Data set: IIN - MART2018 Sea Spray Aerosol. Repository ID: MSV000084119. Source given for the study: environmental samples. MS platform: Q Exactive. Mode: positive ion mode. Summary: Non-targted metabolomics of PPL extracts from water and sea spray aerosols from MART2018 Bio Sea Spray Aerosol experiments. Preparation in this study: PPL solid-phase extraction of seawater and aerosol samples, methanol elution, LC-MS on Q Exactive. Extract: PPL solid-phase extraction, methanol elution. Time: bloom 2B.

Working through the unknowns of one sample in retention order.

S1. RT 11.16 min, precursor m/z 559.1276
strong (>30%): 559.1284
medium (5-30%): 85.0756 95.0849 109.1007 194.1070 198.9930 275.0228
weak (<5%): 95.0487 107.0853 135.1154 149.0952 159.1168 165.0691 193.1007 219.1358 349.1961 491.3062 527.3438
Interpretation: Fragments with one fitting formula: 165.0691 C13H9+, 149.0952 C10H13O+, 109.1007 C8H13+, 95.0849 C7H11+, 95.0487 C6H7O+, 85.0756 C4H9N2+.

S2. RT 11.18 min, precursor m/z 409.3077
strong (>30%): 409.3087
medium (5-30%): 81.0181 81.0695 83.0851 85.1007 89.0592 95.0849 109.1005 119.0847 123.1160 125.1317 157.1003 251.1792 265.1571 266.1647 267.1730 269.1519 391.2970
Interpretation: The ion is C28H41O2+. This scan alone may not settle the call. (p = 0.96).
Peak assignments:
81.0695 = C6H9+
83.0851 = C6H11+
85.1007 = C6H13+
95.0849 = C7H11+
109.1005 = C8H13+
119.0847 = C9H11+
123.1160 = C9H15+
125.1317 = C9H17+
157.1003 = C12H13+
265.1571 = C19H21O+
266.1647 = C19H22O+•
267.1730 = C19H23O+
269.1519 = C18H21O2+
391.2970 = C28H39O+
409.3087 = C28H41O2+ (precursor)

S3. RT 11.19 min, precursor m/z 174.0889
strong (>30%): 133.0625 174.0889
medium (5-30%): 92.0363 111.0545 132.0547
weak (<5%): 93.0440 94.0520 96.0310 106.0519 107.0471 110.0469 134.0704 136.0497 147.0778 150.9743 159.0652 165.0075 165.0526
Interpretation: Losses from the precursor: HCN to 147.0778. Fragments with one fitting formula: 134.0704 C7H8N3+, 132.0547 C7H6N3+.

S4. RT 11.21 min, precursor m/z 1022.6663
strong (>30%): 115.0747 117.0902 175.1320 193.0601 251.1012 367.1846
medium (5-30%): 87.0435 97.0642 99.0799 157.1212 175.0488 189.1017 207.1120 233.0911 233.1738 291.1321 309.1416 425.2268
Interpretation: Fragments with one fitting formula: 157.1212 C9H17O2+, 117.0902 C6H13O2+, 115.0747 C6H11O2+, 99.0799 C6H11O+, 97.0642 C6H9O+, 87.0435 C4H7O2+.

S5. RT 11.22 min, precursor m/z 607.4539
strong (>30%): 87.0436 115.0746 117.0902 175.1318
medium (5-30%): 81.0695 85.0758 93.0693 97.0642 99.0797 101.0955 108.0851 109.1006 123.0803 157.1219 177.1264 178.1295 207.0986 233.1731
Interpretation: Fragments with one fitting formula: 117.0902 C6H13O2+, 115.0746 C6H11O2+, 109.1006 C8H13+, 101.0955 C6H13O+, 99.0797 C6H11O+, 97.0642 C6H9O+, 93.0693 C7H9+, 87.0436 C4H7O2+, 85.0758 C4H9N2+, 81.0695 C6H9+.

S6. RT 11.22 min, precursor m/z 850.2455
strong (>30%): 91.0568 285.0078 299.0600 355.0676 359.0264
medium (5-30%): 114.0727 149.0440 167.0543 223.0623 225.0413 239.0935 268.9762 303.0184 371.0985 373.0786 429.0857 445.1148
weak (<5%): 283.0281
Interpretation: Likely siloxane background ion. (p = 0.95)

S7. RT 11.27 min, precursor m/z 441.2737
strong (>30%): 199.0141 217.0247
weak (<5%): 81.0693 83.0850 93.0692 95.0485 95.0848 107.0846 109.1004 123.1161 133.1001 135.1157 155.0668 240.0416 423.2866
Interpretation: Ranked ion formulas (unconfirmed): C29H38NaO2+ (score 0.08, explains 88%).

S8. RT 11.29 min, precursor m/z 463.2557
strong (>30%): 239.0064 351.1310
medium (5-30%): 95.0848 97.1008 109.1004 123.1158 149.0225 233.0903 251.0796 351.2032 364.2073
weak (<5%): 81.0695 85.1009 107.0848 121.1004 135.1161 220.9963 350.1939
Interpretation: Fragments with one fitting formula: 123.1158 C9H15+, 109.1004 C8H13+, 97.1008 C7H13+, 95.0848 C7H11+. Ranked ion formulas (unconfirmed): C20H39N4O6S+ (score 0.14, explains 97%).

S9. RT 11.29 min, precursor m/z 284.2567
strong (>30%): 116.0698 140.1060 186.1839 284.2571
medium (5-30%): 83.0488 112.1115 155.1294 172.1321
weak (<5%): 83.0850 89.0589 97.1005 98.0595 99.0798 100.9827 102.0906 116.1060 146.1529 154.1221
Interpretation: Ion C17H34NO2+, likely [M+H]+ of C17H33NO2; structure open. (p = 0.78).
Peak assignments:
83.0488 = C5H7O+
112.1115 = C7H14N+
116.0698 = C5H10NO2+
140.1060 = C8H14NO+
172.1321 = C9H18NO2+
186.1839 = C11H24NO+
284.2571 = C17H34NO2+ (precursor)
Structure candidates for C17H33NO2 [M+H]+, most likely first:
2,2,6,6-tetramethyl-1-octoxypiperidin-4-one, CCCCCCCCON1C(C)(C)CC(=O)CC1(C)C 45%
2,2,6,6-tetramethyl-1-octan-2-yloxypiperidin-4-one, CCCCCCC(C)ON1C(C)(C)CC(=O)CC1(C)C 3%
not listed 52%

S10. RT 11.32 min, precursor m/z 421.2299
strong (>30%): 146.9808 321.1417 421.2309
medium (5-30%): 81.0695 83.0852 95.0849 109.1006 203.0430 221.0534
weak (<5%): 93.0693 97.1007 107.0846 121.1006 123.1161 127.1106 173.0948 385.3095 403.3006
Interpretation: Likely Tri(butoxyethyl)phosphate, CCCCOCCOP(=O)(OCCOCCCC)OCCOCCCC (C18H39O7P, [M+Na]+). (p = 0.71).
Peak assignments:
81.0695 = C6H9+
83.0852 = C6H11+
93.0693 = C7H9+
95.0849 = C7H11+
97.1007 = C7H13+
107.0846 = C8H11+
109.1006 = C8H13+
121.1006 = C9H13+
123.1161 = C9H15+
127.1106 = C8H15O+
146.9808 = C2H5NaO4P+
173.0948 = C12H13O+
203.0430 = C6H13NaO4P+
221.0534 = C6H15NaO5P+
321.1417 = C12H27NaO6P+
421.2309 = C18H39NaO7P+ (precursor)
Structure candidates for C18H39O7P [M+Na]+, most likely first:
Tri(butoxyethyl)phosphate, CCCCOCCOP(=O)(OCCOCCCC)OCCOCCCC 71%
tris(6-hydroxyhexyl) phosphate, O=P(OCCCCCCO)(OCCCCCCO)OCCCCCCO 8%
tris[2-(2-methylpropoxy)ethyl] phosphate, CC(C)COCCOP(=O)(OCCOCC(C)C)OCCOCC(C)C 6%
not listed 15%

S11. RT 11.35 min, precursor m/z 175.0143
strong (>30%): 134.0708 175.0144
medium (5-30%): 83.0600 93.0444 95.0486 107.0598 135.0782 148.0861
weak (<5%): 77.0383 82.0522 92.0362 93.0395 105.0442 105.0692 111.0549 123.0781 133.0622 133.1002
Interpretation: Best ion formula, uncertain: C6H8O4P+.

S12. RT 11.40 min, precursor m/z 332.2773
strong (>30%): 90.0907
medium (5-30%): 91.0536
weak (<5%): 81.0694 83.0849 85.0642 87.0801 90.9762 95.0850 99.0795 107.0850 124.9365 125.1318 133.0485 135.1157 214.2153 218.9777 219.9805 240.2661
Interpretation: Best ion formula, uncertain: C18H38NO4+. (p = 0.87).
Peak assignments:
90.0907 = C4H12NO+
91.0536 = C7H7+
125.1318 = C9H17+

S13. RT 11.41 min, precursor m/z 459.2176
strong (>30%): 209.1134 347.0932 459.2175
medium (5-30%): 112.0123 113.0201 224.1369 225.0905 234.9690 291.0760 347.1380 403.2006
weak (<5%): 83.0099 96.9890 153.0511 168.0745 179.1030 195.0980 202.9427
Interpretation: Best ion formula, uncertain: C21H40NaO5S2+. (p = 0.59).
Peak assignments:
83.0099 = C2H4NaO2+
96.9890 = C2H2NaO3+
113.0201 = C3H6NaO3+
153.0511 = C6H10NaO3+
179.1030 = C9H16NaO2+
195.0980 = C9H16NaO3+
202.9427 = C4H4NaO4S2+
209.1134 = C10H18NaO3+
225.0905 = C10H18NaO2S+
347.0932 = C13H24NaO5S2+
459.2175 = C21H40NaO5S2+ (precursor)

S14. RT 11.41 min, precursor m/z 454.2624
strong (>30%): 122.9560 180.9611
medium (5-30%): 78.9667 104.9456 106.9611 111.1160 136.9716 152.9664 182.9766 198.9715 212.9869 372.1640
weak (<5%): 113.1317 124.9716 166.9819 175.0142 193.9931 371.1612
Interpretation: Fragments with one fitting formula: 111.1160 C8H15+. Ranked ion formulas (unconfirmed): C21H44NO5S2+ (score 0.30, explains 85%).

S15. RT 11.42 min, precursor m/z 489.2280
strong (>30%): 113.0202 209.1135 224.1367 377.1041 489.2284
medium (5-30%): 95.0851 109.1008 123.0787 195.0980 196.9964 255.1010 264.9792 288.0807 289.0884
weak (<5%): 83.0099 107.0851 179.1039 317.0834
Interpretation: Fragments with one fitting formula: 109.1008 C8H13+, 107.0851 C8H11+, 95.0851 C7H11+.
